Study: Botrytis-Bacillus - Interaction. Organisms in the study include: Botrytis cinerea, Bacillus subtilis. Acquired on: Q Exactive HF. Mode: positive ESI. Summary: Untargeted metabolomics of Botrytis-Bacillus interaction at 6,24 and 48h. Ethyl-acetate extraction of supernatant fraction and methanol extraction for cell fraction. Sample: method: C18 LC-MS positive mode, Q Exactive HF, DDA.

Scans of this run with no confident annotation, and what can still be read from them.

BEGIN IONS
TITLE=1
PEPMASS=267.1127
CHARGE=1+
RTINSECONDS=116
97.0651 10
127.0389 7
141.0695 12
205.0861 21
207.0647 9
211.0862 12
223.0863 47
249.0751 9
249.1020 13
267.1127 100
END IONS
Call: Ion C16H15N2O2+, likely [M+H]+ of C16H14N2O2; structure open. (p = 0.73).
Ranked candidates for C16H14N2O2 [M+H]+: CC(=O)CCC(=O)c1nccc2c1[nH]c1ccccc12 (in silico): 0.07; O=CCCCC(=O)c1nccc2c1[nH]c1ccccc12 (in silico): 0.07; none of these: 0.86
Peak formulas, by exact mass: 97.0651 C6H9O+; 141.0695 C11H9+; 211.0862 C13H11N2O+ loss of C3H4O; 223.0863 C14H11N2O+ loss of C2H4O; 249.1020 C16H13N2O+ loss of H2O; 267.1127 C16H15N2O2+ precursor

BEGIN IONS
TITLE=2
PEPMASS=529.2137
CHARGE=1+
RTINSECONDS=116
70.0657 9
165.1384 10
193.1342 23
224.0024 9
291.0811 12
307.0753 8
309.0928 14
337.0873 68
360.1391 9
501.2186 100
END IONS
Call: Neutral losses: CO to 501.2186. By mass alone: 165.1384 C10H17N2+, 70.0657 C4H8N+.

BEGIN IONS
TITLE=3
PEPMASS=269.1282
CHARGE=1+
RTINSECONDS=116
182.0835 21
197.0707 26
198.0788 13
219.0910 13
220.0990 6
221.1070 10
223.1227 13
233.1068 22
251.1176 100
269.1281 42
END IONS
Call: [M+H]+ of C16H16N2O2; a weak lead is 5-(9H-pyrido[3,4-b]indol-1-yl)pent-2-ene-1,5-diol, OCC=CCC(O)c1nccc2c1[nH]c1ccccc12 or something close to it. Class: Harmala alkaloids. (p = 0.51).
Ranked candidates for C16H16N2O2 [M+H]+: 5-(9H-pyrido[3,4-b]indol-1-yl)pent-2-ene-1,5-diol, OCC=CCC(O)c1nccc2c1[nH]c1ccccc12: 0.34; C=C(CO)CC(O)c1nccc2c1[nH]c1ccccc12 (in silico): 0.05; [(2R,5S)-5-(9H-pyrido[3,4-b]indol-1-yl)oxolan-2-yl]methanol, OCC1CCC(c2nccc3c2[nH]c2ccccc23)O1: 0.04; none of these: 0.57
Peak formulas, by exact mass: 182.0835 C12H10N2+•; 197.0707 C12H9N2O+ loss of C4H8O; 198.0788 C12H10N2O+•; 221.1070 C15H13N2+ loss of CH4O2; 223.1227 C15H15N2+ loss of CH2O2; 233.1068 C16H13N2+ loss of 2 H2O; 251.1176 C16H15N2O+ loss of H2O; 269.1281 C16H17N2O2+ precursor

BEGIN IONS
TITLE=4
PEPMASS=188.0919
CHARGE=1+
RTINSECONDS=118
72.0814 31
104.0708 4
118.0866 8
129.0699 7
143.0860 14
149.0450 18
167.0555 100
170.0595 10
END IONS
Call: Reads as siloxane background ion. (p = 0.95)

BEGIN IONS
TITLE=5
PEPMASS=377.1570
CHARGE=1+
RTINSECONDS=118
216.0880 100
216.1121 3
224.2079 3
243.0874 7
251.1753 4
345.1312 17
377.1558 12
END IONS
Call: Likely COC(=O)NC(CCc1c(C)nc2n(C)c3nc[nH]c3c(=O)n12)C(=O)OC (C16H20N6O5, [M+H]+). (p = 0.73).
Ranked candidates for C16H20N6O5 [M+H]+: COC(=O)NC(CCc1c(C)nc2n(C)c3nc[nH]c3c(=O)n12)C(=O)OC: 0.73; none of these: 0.27
Peak formulas, by exact mass: 243.0874 C12H11N4O2+; 345.1312 C15H17N6O4+ loss of CH4O; 377.1558 C16H21N6O5+ precursor

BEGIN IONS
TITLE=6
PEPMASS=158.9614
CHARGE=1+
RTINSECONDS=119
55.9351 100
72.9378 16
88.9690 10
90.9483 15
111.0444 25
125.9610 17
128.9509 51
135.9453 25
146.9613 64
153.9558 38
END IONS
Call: Reads as inorganic or metal-containing ion. (p = 0.80)

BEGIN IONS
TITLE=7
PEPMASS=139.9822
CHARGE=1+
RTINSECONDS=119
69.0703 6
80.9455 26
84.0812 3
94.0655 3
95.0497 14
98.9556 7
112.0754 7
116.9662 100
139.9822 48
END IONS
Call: Reads as inorganic or metal-containing ion. (p = 0.80)

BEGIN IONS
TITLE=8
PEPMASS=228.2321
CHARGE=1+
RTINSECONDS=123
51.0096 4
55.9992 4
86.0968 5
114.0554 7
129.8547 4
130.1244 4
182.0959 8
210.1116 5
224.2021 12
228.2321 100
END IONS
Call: Tentative composition C14H30NO+. A better scan would help confirm this.

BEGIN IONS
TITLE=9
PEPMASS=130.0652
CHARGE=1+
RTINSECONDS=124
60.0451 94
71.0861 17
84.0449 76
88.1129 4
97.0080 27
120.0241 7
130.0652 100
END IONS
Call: Tentative composition C9H8N+. A better scan would help confirm this. Some main peaks are unassigned, so the spectrum may be mixed.

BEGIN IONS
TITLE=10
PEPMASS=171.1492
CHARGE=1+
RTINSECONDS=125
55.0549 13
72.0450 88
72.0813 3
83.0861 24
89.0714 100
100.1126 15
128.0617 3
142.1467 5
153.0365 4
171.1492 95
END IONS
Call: Ion C9H19N2O+, likely [M+H]+ of C9H18N2O; structure open. (p = 0.89).
Ranked candidates for C9H18N2O [M+H]+: 3-Cyclohexyl-1,1-dimethylurea, CN(C)C(=O)NC1CCCCC1: 0.28; none of these: 0.72
Peak formulas, by exact mass: 55.0549 C4H7+; 72.0450 C3H6NO+ loss of C6H13N; 83.0861 C6H11+ loss of C3H8N2O; 89.0714 C3H9N2O+ loss of C6H10; 100.1126 C6H14N+ loss of C3H5NO; 171.1492 C9H19N2O+ precursor

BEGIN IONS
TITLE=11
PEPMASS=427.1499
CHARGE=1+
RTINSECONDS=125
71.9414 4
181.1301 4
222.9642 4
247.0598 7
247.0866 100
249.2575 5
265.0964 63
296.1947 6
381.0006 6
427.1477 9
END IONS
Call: Ion C22H23N2O7+, likely [M+H]+ of C22H22N2O7; structure open. (p = 0.73).
Peak formulas, by exact mass: 247.0598 C13H11O5+; 247.0866 C16H11N2O+; 427.1477 C22H23N2O7+ precursor

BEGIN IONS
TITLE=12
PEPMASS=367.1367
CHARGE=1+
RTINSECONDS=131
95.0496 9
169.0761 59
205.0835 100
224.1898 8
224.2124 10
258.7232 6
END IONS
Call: Tentative composition C16H24NaO8+. A better scan would help confirm this. (p = 0.80).
Peak formulas, by exact mass: 95.0496 C6H7O+; 205.0835 C10H14NaO3+

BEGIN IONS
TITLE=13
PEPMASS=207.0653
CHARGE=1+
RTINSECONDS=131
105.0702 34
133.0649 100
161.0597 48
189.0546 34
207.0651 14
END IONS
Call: Ion C11H11O4+, likely [M+H]+ of C11H10O4; structure open. (p = 0.88).
Peak formulas, by exact mass: 105.0702 C8H9+; 133.0649 C9H9O+ loss of C2H2O3; 161.0597 C10H9O2+ loss of CH2O2; 189.0546 C11H9O3+ loss of H2O; 207.0651 C11H11O4+ precursor

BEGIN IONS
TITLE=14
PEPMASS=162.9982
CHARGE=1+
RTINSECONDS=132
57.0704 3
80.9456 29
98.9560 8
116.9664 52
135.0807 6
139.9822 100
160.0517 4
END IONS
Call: Reads as inorganic or metal-containing ion. (p = 0.80)

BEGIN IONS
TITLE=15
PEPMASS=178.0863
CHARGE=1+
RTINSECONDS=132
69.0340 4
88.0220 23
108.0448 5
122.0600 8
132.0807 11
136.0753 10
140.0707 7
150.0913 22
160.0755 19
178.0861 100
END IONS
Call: Composition C10H12NO2+; not identified further. (p = 0.99).
Peak formulas, by exact mass: 69.0340 C4H5O+; 108.0448 C6H6NO+ loss of C4H6O; 122.0600 C7H8NO+ loss of C3H4O; 132.0807 C9H10N+ loss of CH2O2; 136.0753 C8H10NO+ loss of C2H2O; 140.0707 C7H10NO2+ loss of C3H2; 150.0913 C9H12NO+ loss of CO; 160.0755 C10H10NO+ loss of H2O; 178.0861 C10H12NO2+ precursor
